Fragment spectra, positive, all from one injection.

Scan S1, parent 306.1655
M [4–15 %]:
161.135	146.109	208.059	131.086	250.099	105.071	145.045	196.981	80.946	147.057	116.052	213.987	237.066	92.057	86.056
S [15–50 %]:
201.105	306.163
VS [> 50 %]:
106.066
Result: Fragments with one fitting formula: 131.086 C10H11+, 106.066 C7H8N+, 105.071 C8H9+. Formula: undetermined. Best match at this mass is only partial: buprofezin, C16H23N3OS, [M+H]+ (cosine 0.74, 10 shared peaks). Retention time: 5.8 min.

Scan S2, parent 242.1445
W [≤ 4 %]:
187.083	201.100
M [4–15 %]:
91.032 [C2H7N2S+]	96.056 [C4H6N3+]	138.078 [C5H8N5+]	144.059 [C5H10N3S+ loss of C5H10N2]	85.050	110.047	74.006 [C2H4NS+]
S [15–50 %]:
200.096 [C7H14N5S+ loss of C3H6]	116.028 [C3H6N3S+]
VS [> 50 %]:
186.082 [C6H12N5S+ loss of C4H8]	158.050	242.144 [C10H20N5S+ (precursor)]
Result: [M+H]+ of C10H19N5S; best candidate, uncertain: Terbutryn, CCNc1nc(NC(C)(C)C)nc(SC)n1. Class: Triazines. Retention time: 6.2 min.
Structure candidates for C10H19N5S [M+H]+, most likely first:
Terbutryn, CCNc1nc(NC(C)(C)C)nc(SC)n1 0.69
Prometryn, CSc1nc(NC(C)C)nc(NC(C)C)n1 0.19
other 0.12

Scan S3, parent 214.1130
W [≤ 4 %]:
186.082 [C6H12N5S+ loss of C2H4]	156.056	131.038	71.059	171.061	72.044	125.085	133.077	184.050	147.065
M [4–15 %]:
144.060 [C5H10N3S+ loss of C3H6N2]	116.026	166.109 [C7H12N5+ loss of CH4S]	96.055	74.003
S [15–50 %]:
124.086 [C6H10N3+ loss of C2H6N2S]	187.102 [C7H15N4S+ loss of HCN]
VS [> 50 %]:
214.112 [C8H16N5S+ (precursor)]
Result: [M+H]+ of C8H15N5S, probably Simetryn, CCNc1nc(NCC)nc(SC)n1. Class: Triazines. Retention time: 6.3 min.
Structure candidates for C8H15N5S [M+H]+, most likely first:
Simetryn, CCNc1nc(NCC)nc(SC)n1 0.90
other 0.10

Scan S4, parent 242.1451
W [≤ 4 %]:
96.055	187.082	74.006
M [4–15 %]:
110.047	91.033 [C2H7N2S+]	85.051	144.059 [C5H10N3S+ loss of C5H10N2]	138.077 [C5H8N5+]	71.060 [C3H7N2+]
S [15–50 %]:
200.097 [C7H14N5S+ loss of C3H6]	116.028 [C3H6N3S+]
VS [> 50 %]:
186.081 [C6H12N5S+ loss of C4H8]	158.050	242.145 [C10H20N5S+ (precursor)]
Result: [M+H]+ of C10H19N5S; best candidate, uncertain: Terbutryn, CCNc1nc(NC(C)(C)C)nc(SC)n1. Class: Triazines. Retention time: 6.7 min.
Structure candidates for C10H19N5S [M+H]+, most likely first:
Terbutryn, CCNc1nc(NC(C)(C)C)nc(SC)n1 0.69
Prometryn, CSc1nc(NC(C)C)nc(NC(C)C)n1 0.19
other 0.12

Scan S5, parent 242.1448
M [4–15 %]:
110.046	85.050	144.059 [C5H10N3S+ loss of C5H10N2]	96.054	91.032 [C2H7N2S+]	138.078 [C5H8N5+]	187.086	74.006 [C2H4NS+]
S [15–50 %]:
200.097 [C7H14N5S+ loss of C3H6]	116.028 [C3H6N3S+]
VS [> 50 %]:
186.081 [C6H12N5S+ loss of C4H8]	158.050	242.145 [C10H20N5S+ (precursor)]
Result: [M+H]+ of C10H19N5S; best candidate, uncertain: Terbutryn, CCNc1nc(NC(C)(C)C)nc(SC)n1. Class: Triazines. Retention time: 6.2 min.
Structure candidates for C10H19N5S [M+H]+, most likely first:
Terbutryn, CCNc1nc(NC(C)(C)C)nc(SC)n1 0.69
Prometryn, CSc1nc(NC(C)C)nc(NC(C)C)n1 0.19
other 0.12

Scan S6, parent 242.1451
W [≤ 4 %]:
186.036	159.053
M [4–15 %]:
85.051	96.056 [C4H6N3+]	110.045	138.079	91.030 [C5H3N2+]	144.059 [C5H10N3S+ loss of C5H10N2]	187.084	71.061 [C3H7N2+]
S [15–50 %]:
116.027 [C3H6N3S+]
VS [> 50 %]:
186.081 [C6H12N5S+ loss of C4H8]	242.144 [C10H20N5S+ (precursor)]	158.050	200.097 [C7H14N5S+ loss of C3H6]
Result: [M+H]+ of C10H19N5S; best candidate, uncertain: Terbutryn, CCNc1nc(NC(C)(C)C)nc(SC)n1. Class: Triazines. Retention time: 6.9 min.
Structure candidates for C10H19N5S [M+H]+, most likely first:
Terbutryn, CCNc1nc(NC(C)(C)C)nc(SC)n1 0.69
Prometryn, CSc1nc(NC(C)C)nc(NC(C)C)n1 0.19
other 0.12

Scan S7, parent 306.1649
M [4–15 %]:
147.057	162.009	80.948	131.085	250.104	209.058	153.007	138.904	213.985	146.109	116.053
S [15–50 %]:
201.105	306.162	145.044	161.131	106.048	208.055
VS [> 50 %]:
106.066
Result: Fragments with one fitting formula: 106.066 C7H8N+. Candidate ion formulas, none certain: C16H24N3OS+, score 0.11. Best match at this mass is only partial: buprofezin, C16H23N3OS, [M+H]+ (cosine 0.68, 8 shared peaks). Retention time: 5.5 min.

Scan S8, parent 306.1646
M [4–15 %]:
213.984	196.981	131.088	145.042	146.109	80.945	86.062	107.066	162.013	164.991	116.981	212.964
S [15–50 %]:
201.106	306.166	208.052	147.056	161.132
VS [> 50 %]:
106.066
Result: Fragments with one fitting formula: 106.066 C7H8N+. Formula: undetermined. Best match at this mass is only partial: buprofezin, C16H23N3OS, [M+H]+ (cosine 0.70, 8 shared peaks). Retention time: 6.0 min.

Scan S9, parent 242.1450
W [≤ 4 %]:
144.060	74.006
M [4–15 %]:
91.031	110.047	85.050	187.084	96.055 [C4H6N3+]	138.078 [C5H8N5+]	71.059	159.053
S [15–50 %]:
200.097 [C7H14N5S+ loss of C3H6]	116.028 [C3H6N3S+]
VS [> 50 %]:
186.081 [C6H12N5S+ loss of C4H8]	158.050	242.144 [C10H20N5S+ (precursor)]
Result: [M+H]+ of C10H19N5S; best candidate, uncertain: Terbutryn, CCNc1nc(NC(C)(C)C)nc(SC)n1. Class: Triazines. Retention time: 6.4 min.
Structure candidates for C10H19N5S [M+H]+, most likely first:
Terbutryn, CCNc1nc(NC(C)(C)C)nc(SC)n1 0.69
Prometryn, CSc1nc(NC(C)C)nc(NC(C)C)n1 0.19
other 0.12

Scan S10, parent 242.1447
W [≤ 4 %]:
85.050	74.006	144.059	187.087
M [4–15 %]:
110.046	91.033 [C2H7N2S+]	138.078 [C5H8N5+]	96.055 [C4H6N3+]
S [15–50 %]:
200.098 [C7H14N5S+ loss of C3H6]	116.028 [C3H6N3S+]
VS [> 50 %]:
186.081 [C6H12N5S+ loss of C4H8]	158.050	242.144 [C10H20N5S+ (precursor)]
Result: [M+H]+ of C10H19N5S; best candidate, uncertain: Terbutryn, CCNc1nc(NC(C)(C)C)nc(SC)n1. Class: Triazines. Retention time: 6.9 min.
Structure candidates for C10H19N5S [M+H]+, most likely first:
Terbutryn, CCNc1nc(NC(C)(C)C)nc(SC)n1 0.69
Prometryn, CSc1nc(NC(C)C)nc(NC(C)C)n1 0.19
other 0.12

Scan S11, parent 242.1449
W [≤ 4 %]:
144.059
M [4–15 %]:
85.051	110.047	96.057 [C4H6N3+]	91.033 [C2H7N2S+]	138.077 [C5H8N5+]	71.061 [C3H7N2+]	187.082	74.007 [C2H4NS+]	159.051
S [15–50 %]:
200.096 [C7H14N5S+ loss of C3H6]	116.028 [C3H6N3S+]
VS [> 50 %]:
186.081 [C6H12N5S+ loss of C4H8]	158.049	242.145 [C10H20N5S+ (precursor)]
Result: [M+H]+ of C10H19N5S; best candidate, uncertain: Terbutryn, CCNc1nc(NC(C)(C)C)nc(SC)n1. Class: Triazines. Retention time: 6.0 min.
Structure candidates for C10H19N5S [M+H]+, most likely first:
Terbutryn, CCNc1nc(NC(C)(C)C)nc(SC)n1 0.69
Prometryn, CSc1nc(NC(C)C)nc(NC(C)C)n1 0.19
other 0.12

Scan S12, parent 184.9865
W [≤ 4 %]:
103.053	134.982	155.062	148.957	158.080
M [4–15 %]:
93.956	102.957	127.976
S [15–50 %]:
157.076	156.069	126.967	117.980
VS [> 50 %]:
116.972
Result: Reads as inorganic or metal-containing ion. Retention time: 6.7 min.

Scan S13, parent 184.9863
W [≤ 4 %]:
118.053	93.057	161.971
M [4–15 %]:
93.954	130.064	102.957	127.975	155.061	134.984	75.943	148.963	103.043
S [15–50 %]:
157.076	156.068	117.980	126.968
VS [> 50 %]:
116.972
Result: Reads as inorganic or metal-containing ion. Retention time: 6.5 min.

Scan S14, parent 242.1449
W [≤ 4 %]:
138.074	187.083	91.032	110.047
M [4–15 %]:
96.055 [C4H6N3+]	144.060 [C5H10N3S+ loss of C5H10N2]	85.050	74.006 [C2H4NS+]	159.049	71.059
S [15–50 %]:
200.097 [C7H14N5S+ loss of C3H6]	116.027 [C3H6N3S+]
VS [> 50 %]:
186.082 [C6H12N5S+ loss of C4H8]	158.050	242.145 [C10H20N5S+ (precursor)]
Result: [M+H]+ of C10H19N5S; best candidate, uncertain: Terbutryn, CCNc1nc(NC(C)(C)C)nc(SC)n1. Class: Triazines. Retention time: 6.7 min.
Structure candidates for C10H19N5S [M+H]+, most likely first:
Terbutryn, CCNc1nc(NC(C)(C)C)nc(SC)n1 0.69
Prometryn, CSc1nc(NC(C)C)nc(NC(C)C)n1 0.19
other 0.12

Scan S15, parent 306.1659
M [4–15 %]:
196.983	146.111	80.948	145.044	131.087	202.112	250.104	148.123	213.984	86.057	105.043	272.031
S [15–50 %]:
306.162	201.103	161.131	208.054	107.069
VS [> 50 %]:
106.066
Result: Fragments with one fitting formula: 131.087 C10H11+, 106.066 C7H8N+. Formula: undetermined. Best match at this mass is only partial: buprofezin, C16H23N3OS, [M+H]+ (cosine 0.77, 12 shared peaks). Retention time: 6.8 min.

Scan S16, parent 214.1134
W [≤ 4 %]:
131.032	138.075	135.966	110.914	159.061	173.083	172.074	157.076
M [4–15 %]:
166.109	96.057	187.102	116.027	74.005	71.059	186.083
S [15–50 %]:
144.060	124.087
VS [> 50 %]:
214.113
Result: Precursor loses HCN to 187.102, CH4S to 166.109. Formula: undetermined. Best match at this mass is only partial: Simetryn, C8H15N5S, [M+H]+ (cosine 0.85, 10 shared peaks). Retention time: 6.5 min.

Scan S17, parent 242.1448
W [≤ 4 %]:
74.005	144.059	85.049
M [4–15 %]:
91.033 [C2H7N2S+]	96.056 [C4H6N3+]	110.046	138.078 [C5H8N5+]	159.051
S [15–50 %]:
200.097 [C7H14N5S+ loss of C3H6]	116.027 [C3H6N3S+]
VS [> 50 %]:
186.081 [C6H12N5S+ loss of C4H8]	158.050	242.144 [C10H20N5S+ (precursor)]
Result: [M+H]+ of C10H19N5S; best candidate, uncertain: Terbutryn, CCNc1nc(NC(C)(C)C)nc(SC)n1. Class: Triazines. Retention time: 5.9 min.
Structure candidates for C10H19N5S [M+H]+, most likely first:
Terbutryn, CCNc1nc(NC(C)(C)C)nc(SC)n1 0.69
Prometryn, CSc1nc(NC(C)C)nc(NC(C)C)n1 0.19
other 0.12

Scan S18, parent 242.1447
W [≤ 4 %]:
187.086	91.033	201.103
M [4–15 %]:
74.007 [C2H4NS+]	85.050	96.055 [C4H6N3+]	110.046	138.077 [C5H8N5+]	144.061
S [15–50 %]:
200.097 [C7H14N5S+ loss of C3H6]	116.027 [C3H6N3S+]
VS [> 50 %]:
186.081 [C6H12N5S+ loss of C4H8]	158.050	242.144 [C10H20N5S+ (precursor)]
Result: [M+H]+ of C10H19N5S; best candidate, uncertain: Terbutryn, CCNc1nc(NC(C)(C)C)nc(SC)n1. Class: Triazines. Retention time: 5.7 min.
Structure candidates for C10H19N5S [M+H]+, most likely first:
Terbutryn, CCNc1nc(NC(C)(C)C)nc(SC)n1 0.69
Prometryn, CSc1nc(NC(C)C)nc(NC(C)C)n1 0.19
other 0.12

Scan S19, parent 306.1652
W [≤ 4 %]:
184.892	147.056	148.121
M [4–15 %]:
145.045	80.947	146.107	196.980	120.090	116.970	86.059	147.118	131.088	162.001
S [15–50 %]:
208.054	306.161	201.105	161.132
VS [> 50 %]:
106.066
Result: Fragments with one fitting formula: 106.066 C7H8N+. Formula: undetermined. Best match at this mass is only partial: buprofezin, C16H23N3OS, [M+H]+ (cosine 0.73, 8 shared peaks). Retention time: 5.6 min.

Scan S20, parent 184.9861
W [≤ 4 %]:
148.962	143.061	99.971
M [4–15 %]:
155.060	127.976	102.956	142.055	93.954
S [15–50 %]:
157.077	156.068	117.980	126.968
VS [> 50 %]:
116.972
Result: Reads as inorganic or metal-containing ion. Retention time: 6.4 min.

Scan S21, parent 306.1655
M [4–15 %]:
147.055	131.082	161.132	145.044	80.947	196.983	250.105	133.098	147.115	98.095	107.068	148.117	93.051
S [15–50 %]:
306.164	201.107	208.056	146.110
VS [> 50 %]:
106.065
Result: Fragments with one fitting formula: 161.132 C12H17+, 106.065 C7H8N+. Candidate ion formulas, none certain: C16H24N3OS+, score 0.10. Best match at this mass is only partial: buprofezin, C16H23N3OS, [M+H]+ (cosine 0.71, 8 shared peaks). Retention time: 6.0 min.

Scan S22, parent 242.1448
W [≤ 4 %]:
74.006	138.075
M [4–15 %]:
91.032	144.060 [C5H10N3S+ loss of C5H10N2]	96.056 [C4H6N3+]	85.051	110.047	187.084	71.059
S [15–50 %]:
200.097 [C7H14N5S+ loss of C3H6]	116.028 [C3H6N3S+]
VS [> 50 %]:
186.081 [C6H12N5S+ loss of C4H8]	242.145 [C10H20N5S+ (precursor)]	158.050
Result: [M+H]+ of C10H19N5S; best candidate, uncertain: Terbutryn, CCNc1nc(NC(C)(C)C)nc(SC)n1. Class: Triazines. Retention time: 5.7 min.
Structure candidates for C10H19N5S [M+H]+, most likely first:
Terbutryn, CCNc1nc(NC(C)(C)C)nc(SC)n1 0.69
Prometryn, CSc1nc(NC(C)C)nc(NC(C)C)n1 0.19
other 0.12

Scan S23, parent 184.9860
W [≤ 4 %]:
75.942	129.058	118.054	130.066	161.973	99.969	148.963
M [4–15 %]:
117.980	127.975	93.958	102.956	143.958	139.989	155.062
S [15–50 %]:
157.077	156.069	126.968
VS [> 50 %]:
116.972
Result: Reads as inorganic or metal-containing ion. Retention time: 6.5 min.

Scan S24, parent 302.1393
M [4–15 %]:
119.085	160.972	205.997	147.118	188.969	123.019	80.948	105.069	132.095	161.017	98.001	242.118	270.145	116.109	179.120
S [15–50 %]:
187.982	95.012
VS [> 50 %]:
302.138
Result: Tentative composition C17H20NO4+. Retention time: 6.8 min.

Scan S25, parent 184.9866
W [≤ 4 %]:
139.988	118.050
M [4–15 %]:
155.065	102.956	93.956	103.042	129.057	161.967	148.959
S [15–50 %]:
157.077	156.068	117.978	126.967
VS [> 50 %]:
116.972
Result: Reads as inorganic or metal-containing ion. Retention time: 6.8 min.

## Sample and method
MS platform: maXis
Run type: standard
Material: pesticide standard mix 8
Method: LC-MS/MS, qTOF maXis II HD
Project: Pesticide standards on the qTOF Maxis II HD in positive and negative ionisation mode. Collected for the EU project 3D-Plant2Cells
Keywords: Standards, Pesticides
MassIVE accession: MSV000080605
